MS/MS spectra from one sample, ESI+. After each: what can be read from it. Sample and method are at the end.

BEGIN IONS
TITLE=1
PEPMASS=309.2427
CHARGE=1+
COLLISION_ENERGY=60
67.0552 999 C5H7+
81.0706 865 C6H9+
79.0550 746 C6H7+
91.0550 700 C7H7+
55.0551 676 C4H7+
95.0861 429 C7H11+
69.0708 425 C5H9+
93.0705 396 C7H9+
105.0703 365 C8H9+
95.0498 356 C6H7O+
119.0860 344 C9H11+
135.1173 125 C10H15+
81.0341 107 C5H5O+
53.0396 105 C4H5+
114.0216 101
83.0864 97 C6H11+
59.0500 95 C3H7O+
107.0868 92 C8H11+
END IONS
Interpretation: Tentatively the lipid MG 16:2 (C19H34O4, [M+H-H2O]+). Confidence 0.56. It comes off at 504 s.

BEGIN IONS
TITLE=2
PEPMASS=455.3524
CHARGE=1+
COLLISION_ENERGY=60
67.0551 999 C5H7+
79.0549 944 C6H7+
105.0705 899 C8H9+
91.0547 773 C7H7+
119.0859 701 C9H11+
81.0707 656 C6H9+
55.0552 641 C4H7+
95.0863 371 C7H11+
145.1011 320 C11H13+
85.0288 280 C4H5O2+
98.9845 275
107.0860 259 C8H11+
93.0705 258 C7H9+
109.0653 252 C7H9O+
121.1015 242 C9H13+
133.1015 228 C10H13+
173.1318 223
451.0300 219
END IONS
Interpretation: Best ion formula, uncertain: C28H48NaO3+. Confidence 0.62. It comes off at 462 s.

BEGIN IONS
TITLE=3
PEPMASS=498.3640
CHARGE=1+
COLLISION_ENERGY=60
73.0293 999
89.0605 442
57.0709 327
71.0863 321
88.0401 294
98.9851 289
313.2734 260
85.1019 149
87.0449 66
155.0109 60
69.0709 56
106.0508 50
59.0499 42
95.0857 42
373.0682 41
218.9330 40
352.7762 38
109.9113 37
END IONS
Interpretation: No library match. Formula: undetermined. Small ions: 106.0508 C3H8NO3+, 89.0605 C4H9O2+, 88.0401 C3H6NO2+, 87.0449 C4H7O2+, 85.1019 C6H13+, 73.0293 C3H5O2+, 71.0863 C5H11+, 69.0709 C5H9+. It comes off at 495 s.

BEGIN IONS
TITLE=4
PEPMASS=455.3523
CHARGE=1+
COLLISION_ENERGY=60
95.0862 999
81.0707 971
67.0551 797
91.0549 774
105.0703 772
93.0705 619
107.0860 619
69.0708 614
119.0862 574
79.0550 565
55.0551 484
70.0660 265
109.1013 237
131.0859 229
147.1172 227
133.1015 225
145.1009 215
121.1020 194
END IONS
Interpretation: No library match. Formula: undetermined. Small ions: 147.1172 C11H15+, 133.1015 C10H13+, 131.0859 C10H11+, 121.1020 C9H13+, 119.0862 C9H11+, 109.1013 C8H13+, 107.0860 C8H11+, 105.0703 C8H9+, 95.0862 C7H11+, 93.0705 C7H9+, 91.0549 C7H7+, 81.0707 C6H9+, 79.0550 C6H7+, 70.0660 C4H8N+, 69.0708 C5H9+, 67.0551 C5H7+. It comes off at 524 s.

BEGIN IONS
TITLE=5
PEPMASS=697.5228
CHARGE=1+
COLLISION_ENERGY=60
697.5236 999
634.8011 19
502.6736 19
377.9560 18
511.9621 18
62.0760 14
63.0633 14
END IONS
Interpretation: Reads as inorganic or metal-containing ion. Confidence 0.65. It comes off at 536 s.

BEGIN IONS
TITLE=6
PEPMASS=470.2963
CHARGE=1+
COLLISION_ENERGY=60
87.0447 999 C4H7O2+
73.0292 746 C3H5O2+
59.0501 682 C3H7O+
89.0603 84 C4H9O2+
130.0656 50
118.0657 49
55.0551 48 C4H7+
340.9008 43
279.9114 41
462.0137 40
283.9705 40
78.9411 39
77.9406 38
67.0549 36
82.9799 35
93.0104 32
130.0340 32
END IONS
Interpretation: Best ion formula, uncertain: C21H44NO10+. Confidence 0.57. It comes off at 641 s.

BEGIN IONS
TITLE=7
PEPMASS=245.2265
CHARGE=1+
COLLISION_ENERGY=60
91.0550 999 C7H7+
59.9312 849
105.0705 577 C8H9+
75.9261 535
79.0550 506 C6H7+
116.9519 460
134.9623 405
67.0551 400 C5H7+
180.9550 350
245.2280 341 precursor
93.0706 324 C7H9+
81.0706 311 C6H9+
95.0862 304 C7H11+
55.0551 292 C4H7+
119.0858 245 C9H11+
133.1016 118 C10H13+
95.0495 104
57.0708 103 C4H9+
END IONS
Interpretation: Best ion formula, uncertain: C18H29+. Confidence 0.79. It comes off at 556 s.

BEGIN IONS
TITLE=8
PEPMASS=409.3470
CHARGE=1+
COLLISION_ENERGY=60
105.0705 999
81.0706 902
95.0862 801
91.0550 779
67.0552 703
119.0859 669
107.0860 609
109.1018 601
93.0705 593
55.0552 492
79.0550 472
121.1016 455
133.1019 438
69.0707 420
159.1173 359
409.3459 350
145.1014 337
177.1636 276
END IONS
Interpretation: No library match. Formula: undetermined. Small ions: 159.1173 C12H15+, 133.1019 C10H13+, 121.1016 C9H13+, 119.0859 C9H11+, 109.1018 C8H13+, 107.0860 C8H11+, 105.0705 C8H9+, 95.0862 C7H11+, 93.0705 C7H9+, 91.0550 C7H7+, 81.0706 C6H9+, 79.0550 C6H7+, 69.0707 C5H9+. It comes off at 547 s.

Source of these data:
Sample origin: Rattus norvegicus
Instrument: Thermo Q Exactive Orbitrap
Sample: treatment: normal saline (control); health: healthy control; material: feces; duration: 2 weeks; sample source: normal saline; concentration: 0.90%
Title: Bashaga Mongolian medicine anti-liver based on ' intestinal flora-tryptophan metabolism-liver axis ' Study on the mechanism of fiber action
